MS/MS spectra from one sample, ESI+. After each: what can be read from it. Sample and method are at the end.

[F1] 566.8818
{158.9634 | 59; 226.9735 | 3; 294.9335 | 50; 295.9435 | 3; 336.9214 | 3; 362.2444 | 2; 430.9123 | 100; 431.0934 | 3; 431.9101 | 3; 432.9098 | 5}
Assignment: Likely inorganic or metal-containing ion. Estimated probability 0.80. RT = 13.0 min

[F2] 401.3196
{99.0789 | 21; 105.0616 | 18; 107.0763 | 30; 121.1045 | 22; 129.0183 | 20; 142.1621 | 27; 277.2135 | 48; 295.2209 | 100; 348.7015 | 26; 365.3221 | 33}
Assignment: Small ions: 129.0183 C5H5O4+. RT = 11.8 min

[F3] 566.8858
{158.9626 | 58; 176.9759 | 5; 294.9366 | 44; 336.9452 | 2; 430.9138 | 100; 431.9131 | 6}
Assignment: Likely inorganic or metal-containing ion. Estimated probability 0.80. RT = 14.6 min

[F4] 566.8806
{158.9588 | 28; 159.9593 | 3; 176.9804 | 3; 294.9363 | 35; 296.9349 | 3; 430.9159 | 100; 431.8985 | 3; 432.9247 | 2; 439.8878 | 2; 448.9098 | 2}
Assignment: Likely inorganic or metal-containing ion. Estimated probability 0.80. RT = 12.8 min

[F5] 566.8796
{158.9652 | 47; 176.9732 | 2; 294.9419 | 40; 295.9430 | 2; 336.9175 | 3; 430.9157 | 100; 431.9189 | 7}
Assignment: Likely inorganic or metal-containing ion. Estimated probability 0.80. RT = 13.0 min

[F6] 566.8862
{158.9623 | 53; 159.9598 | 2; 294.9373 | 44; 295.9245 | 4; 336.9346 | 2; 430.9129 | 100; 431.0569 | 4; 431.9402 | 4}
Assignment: Likely inorganic or metal-containing ion. Estimated probability 0.80. RT = 13.2 min

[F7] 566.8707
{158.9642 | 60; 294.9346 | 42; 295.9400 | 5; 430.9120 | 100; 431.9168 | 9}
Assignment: Likely inorganic or metal-containing ion. Estimated probability 0.80. RT = 13.8 min

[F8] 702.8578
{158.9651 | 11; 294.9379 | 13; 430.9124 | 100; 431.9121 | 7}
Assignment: Probably not a sample metabolite as such: salt cluster ion, C10H10O20Na11+. Estimated probability 0.60. RT = 13.0 min

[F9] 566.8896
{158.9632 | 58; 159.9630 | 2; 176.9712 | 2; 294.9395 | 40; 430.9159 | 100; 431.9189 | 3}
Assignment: Likely inorganic or metal-containing ion. Estimated probability 0.80. RT = 13.8 min

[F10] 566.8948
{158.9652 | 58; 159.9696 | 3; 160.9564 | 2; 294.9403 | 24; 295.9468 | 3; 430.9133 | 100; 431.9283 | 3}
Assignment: Likely inorganic or metal-containing ion. Estimated probability 0.80. RT = 14.7 min

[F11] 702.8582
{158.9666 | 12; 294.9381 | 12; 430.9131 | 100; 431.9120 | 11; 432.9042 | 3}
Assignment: Probably not a sample metabolite as such: salt cluster ion, C10H10O20Na11+. Estimated probability 0.60. RT = 12.9 min

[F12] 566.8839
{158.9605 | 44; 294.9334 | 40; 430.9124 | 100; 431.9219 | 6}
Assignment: Likely inorganic or metal-containing ion. Estimated probability 0.80. RT = 12.9 min

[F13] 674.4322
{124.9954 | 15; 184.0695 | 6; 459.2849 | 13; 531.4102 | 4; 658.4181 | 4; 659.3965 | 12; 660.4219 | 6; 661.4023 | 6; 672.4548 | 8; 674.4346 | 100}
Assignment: Tentatively the lipid PS 29:1 (C35H66NO10P, [M+H-H2O]+). RT = 11.8 min

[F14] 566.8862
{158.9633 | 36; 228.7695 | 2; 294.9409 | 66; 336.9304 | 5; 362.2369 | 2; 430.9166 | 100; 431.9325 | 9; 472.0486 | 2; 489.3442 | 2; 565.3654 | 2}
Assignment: Likely inorganic or metal-containing ion. Estimated probability 0.80. RT = 13.1 min

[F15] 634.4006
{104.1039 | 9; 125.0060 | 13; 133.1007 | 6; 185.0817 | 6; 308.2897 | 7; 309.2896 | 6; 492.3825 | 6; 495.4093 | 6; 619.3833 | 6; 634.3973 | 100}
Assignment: Small ions: 133.1007 C10H13+. RT = 11.8 min

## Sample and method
Source: Homo sapiens
Instrument: micrOTOF-Q II
Study design: Cells infected with SARS-CoV-2 are studied by metabolomics and lipidomics using HPLC-MS to find biomarkers of the inflammatory condition.
Data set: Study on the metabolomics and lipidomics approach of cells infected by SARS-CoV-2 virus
Keywords: mass spectrometry, metabolomics, lipidomics, SARS-CoV-2
Repository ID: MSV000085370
